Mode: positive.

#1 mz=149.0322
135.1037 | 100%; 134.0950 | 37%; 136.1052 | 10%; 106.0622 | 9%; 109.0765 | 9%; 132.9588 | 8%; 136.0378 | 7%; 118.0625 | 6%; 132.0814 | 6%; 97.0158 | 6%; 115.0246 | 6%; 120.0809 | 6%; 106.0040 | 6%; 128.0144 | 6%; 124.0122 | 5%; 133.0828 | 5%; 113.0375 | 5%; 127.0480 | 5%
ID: Best ion formula, uncertain: C5H6N2NaO2+. This ion alone may not settle the call. Some main peaks are unassigned, so the spectrum may be mixed. RT 34 s.

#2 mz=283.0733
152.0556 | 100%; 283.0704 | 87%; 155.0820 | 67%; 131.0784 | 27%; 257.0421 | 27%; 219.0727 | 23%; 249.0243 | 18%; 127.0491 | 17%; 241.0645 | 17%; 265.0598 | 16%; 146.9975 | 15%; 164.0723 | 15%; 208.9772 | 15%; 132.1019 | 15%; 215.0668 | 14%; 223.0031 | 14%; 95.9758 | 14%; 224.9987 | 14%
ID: Losses from the precursor: H2O to 265.0598. RT 35 s.

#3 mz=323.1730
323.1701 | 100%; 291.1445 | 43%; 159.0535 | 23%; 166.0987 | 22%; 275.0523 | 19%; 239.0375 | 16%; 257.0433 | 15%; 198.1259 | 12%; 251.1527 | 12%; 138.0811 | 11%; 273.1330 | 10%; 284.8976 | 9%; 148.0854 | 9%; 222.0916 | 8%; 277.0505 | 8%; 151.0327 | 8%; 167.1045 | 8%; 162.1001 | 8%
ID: Losses from the precursor: CH4O to 291.1445. RT 36 s.

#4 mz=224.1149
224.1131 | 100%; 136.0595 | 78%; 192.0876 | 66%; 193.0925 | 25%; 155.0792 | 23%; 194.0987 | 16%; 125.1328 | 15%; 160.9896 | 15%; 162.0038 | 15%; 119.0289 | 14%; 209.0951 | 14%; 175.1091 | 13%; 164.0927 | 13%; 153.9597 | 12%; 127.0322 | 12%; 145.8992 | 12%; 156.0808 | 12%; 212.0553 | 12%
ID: Losses from the precursor: CH4O to 192.0876, C2H4O2 to 164.0927. RT 36 s.

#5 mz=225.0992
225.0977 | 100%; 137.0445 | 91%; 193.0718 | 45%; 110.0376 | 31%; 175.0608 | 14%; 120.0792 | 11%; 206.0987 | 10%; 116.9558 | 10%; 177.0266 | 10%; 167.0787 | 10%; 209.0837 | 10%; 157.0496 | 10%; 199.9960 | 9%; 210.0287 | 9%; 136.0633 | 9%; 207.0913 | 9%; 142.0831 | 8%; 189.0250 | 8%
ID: Candidate ion formulas, none certain: C9H13N4O3+ 0.27. Losses from the precursor: CH4O to 193.0718. RT 42 s.

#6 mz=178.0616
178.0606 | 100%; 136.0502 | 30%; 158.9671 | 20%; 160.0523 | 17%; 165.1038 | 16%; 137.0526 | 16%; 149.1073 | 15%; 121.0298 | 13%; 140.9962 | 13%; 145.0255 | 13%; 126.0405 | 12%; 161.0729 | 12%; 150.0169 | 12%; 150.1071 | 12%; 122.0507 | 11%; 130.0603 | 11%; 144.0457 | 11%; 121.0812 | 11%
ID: Best ion formula, uncertain: C8H8N3O2+. Some main peaks are unassigned, so the spectrum may be mixed. RT 63 s.

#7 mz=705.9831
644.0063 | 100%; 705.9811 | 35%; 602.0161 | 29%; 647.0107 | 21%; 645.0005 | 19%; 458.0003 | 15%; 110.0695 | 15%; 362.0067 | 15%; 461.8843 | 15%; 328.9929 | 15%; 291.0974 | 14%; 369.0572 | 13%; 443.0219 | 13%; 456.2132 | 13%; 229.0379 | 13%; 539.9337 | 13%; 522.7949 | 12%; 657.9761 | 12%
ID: Losses from the precursor: CH4S to 657.9761. RT 70 s.

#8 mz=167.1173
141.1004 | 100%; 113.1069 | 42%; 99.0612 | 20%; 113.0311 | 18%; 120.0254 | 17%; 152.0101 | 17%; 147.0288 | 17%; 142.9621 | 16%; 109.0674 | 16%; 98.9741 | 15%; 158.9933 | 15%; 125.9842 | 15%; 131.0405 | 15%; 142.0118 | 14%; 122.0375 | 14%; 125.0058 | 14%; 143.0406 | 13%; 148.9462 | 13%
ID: Small ions: 113.1069 C6H13N2+. RT 87 s.

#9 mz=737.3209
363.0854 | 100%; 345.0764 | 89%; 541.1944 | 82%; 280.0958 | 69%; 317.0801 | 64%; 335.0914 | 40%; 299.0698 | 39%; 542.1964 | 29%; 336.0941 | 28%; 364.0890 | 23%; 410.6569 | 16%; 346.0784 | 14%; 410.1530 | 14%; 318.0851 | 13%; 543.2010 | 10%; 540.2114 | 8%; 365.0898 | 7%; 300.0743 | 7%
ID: Candidate ion formulas, none certain: C40H49O13+ 0.12. RT 122 s.

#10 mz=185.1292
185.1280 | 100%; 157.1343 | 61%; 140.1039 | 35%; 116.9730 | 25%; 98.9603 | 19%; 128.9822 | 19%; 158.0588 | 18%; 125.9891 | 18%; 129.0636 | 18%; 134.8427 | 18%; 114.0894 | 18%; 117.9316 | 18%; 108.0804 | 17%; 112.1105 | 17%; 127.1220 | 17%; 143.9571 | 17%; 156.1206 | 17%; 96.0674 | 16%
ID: Best ion formula, uncertain: C9H17N2O2+. Some main peaks are unassigned, so the spectrum may be mixed. RT 130 s.

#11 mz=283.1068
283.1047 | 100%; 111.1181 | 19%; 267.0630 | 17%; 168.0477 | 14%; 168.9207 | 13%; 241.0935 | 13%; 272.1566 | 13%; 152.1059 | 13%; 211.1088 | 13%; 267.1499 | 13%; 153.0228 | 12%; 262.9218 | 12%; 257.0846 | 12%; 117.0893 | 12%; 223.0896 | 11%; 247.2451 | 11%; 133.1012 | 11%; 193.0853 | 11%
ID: Best ion formula, uncertain: C16H15N2O3+. This scan alone may not settle the call. Some main peaks are unassigned, so the spectrum may be mixed. RT 178 s.

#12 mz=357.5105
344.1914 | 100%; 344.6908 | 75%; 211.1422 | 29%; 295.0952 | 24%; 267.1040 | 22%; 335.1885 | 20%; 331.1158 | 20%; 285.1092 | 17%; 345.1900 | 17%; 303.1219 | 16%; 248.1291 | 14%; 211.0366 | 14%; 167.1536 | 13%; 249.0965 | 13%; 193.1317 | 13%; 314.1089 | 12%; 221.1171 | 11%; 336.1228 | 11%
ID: Unassigned. RT 199 s.

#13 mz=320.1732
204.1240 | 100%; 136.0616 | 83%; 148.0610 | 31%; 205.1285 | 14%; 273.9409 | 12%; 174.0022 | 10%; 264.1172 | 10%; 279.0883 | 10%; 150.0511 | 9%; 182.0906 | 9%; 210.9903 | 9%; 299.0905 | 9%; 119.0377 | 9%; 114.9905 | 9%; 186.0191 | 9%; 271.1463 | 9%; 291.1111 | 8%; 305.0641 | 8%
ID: Best ion formula, uncertain: C15H22N5O3+. RT 234 s.
Assigned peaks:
- 204.1240 C10H14N5+
- 182.0906 C8H12N3O2+
- 148.0610 C6H6N5+
- 136.0616 C5H6N5+

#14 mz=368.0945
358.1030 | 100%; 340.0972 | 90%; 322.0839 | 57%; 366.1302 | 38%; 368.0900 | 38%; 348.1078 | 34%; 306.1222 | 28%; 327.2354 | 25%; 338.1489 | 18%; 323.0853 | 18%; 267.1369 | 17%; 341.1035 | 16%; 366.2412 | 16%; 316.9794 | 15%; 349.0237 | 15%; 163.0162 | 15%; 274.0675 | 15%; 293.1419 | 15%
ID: Losses from the precursor: CO to 340.0972, CH2O2 to 322.0839. RT 241 s.

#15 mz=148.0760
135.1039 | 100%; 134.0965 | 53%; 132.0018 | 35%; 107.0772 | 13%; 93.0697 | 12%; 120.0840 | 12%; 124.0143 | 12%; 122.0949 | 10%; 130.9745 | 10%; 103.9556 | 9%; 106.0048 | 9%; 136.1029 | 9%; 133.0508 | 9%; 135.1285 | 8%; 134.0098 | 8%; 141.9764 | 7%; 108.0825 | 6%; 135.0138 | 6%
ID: Best ion formula, uncertain: C9H10NO+. The call may need more than this one scan. Some main peaks are unassigned, so the spectrum may be mixed. RT 248 s.

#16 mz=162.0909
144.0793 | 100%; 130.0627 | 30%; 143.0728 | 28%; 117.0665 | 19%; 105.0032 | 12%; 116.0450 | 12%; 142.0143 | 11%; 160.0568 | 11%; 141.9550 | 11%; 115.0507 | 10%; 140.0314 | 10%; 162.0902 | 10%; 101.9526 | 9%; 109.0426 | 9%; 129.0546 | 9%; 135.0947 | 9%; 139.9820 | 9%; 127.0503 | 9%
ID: Ion C10H12NO+, likely [M+H]+ of C10H11NO; structure open. RT 251 s.
Chance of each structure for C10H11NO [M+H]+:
- 0.28 Indole-3-ethanol, OCCc1c[nH]c2ccccc12
- 0.03 Dereplicator Identification - Pediculine, CC1C=C(CO)c2ccncc21
- 0.69 something else
Assigned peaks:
- 162.0902 C10H12NO+ (precursor)
- 144.0793 C10H10N+ (H2O lost)

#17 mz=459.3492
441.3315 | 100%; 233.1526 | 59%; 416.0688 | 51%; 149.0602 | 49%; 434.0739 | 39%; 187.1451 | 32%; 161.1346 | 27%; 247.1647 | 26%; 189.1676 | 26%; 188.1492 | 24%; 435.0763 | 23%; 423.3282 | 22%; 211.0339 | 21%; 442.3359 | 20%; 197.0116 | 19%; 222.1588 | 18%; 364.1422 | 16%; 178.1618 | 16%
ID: Best ion formula, uncertain: C29H47O4+. Some main peaks are unassigned, so the spectrum may be mixed. RT 501 s.

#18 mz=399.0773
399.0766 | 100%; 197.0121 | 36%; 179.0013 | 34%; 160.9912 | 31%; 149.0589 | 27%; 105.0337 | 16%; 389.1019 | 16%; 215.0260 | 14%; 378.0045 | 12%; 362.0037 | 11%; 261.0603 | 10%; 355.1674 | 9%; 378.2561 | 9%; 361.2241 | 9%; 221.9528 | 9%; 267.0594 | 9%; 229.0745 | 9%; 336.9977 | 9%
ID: Candidate ion formulas, none certain: C18H15ClF3N2O3+ 0.11. RT 502 s.

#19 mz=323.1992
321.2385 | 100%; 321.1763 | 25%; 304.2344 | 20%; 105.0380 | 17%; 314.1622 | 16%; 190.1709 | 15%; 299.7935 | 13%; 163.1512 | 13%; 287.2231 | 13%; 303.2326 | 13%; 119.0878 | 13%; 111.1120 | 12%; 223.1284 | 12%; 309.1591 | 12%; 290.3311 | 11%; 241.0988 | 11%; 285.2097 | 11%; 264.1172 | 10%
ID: Losses from the precursor: HCl to 287.2231. RT 578 s.

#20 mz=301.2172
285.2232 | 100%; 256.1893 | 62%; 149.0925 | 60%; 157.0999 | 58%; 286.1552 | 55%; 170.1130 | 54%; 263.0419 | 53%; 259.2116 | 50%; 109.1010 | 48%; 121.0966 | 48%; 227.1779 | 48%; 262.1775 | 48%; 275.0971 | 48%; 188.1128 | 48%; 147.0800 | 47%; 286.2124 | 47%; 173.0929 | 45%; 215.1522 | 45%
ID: Best ion formula, uncertain: C20H29O2+. RT 591 s.

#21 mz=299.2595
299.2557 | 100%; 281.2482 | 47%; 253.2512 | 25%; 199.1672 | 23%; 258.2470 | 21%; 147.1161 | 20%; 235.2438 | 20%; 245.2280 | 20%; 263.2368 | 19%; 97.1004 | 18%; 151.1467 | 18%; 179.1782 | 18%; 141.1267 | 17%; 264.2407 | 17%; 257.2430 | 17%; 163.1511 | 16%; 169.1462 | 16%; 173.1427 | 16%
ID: Ion formula C18H35O3+; adduct and structure open. RT 625 s.

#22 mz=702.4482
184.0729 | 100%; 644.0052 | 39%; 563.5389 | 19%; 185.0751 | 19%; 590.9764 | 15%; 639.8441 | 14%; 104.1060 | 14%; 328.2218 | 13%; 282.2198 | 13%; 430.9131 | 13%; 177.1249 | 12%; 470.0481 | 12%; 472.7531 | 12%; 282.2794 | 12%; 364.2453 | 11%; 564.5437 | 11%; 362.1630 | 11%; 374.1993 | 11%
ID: Small ions: 104.1060 C5H14NO+. RT 632 s.

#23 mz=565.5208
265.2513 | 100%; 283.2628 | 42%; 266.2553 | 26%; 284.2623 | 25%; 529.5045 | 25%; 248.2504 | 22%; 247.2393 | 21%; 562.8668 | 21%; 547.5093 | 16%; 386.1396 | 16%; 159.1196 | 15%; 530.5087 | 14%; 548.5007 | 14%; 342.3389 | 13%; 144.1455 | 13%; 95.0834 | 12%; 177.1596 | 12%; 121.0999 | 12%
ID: Ion formula C36H69O4+; adduct and structure open. RT 753 s.

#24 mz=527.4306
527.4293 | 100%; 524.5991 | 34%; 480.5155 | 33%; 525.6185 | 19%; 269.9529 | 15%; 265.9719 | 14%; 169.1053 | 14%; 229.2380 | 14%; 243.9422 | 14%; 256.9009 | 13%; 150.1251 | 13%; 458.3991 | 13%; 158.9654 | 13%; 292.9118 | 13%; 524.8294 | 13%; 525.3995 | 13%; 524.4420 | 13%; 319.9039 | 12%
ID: Unknown. RT 826 s.

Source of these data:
Source: Actinomyces bovis
Mass spectrometer: maXis
Material: biofilm extract
Dataset: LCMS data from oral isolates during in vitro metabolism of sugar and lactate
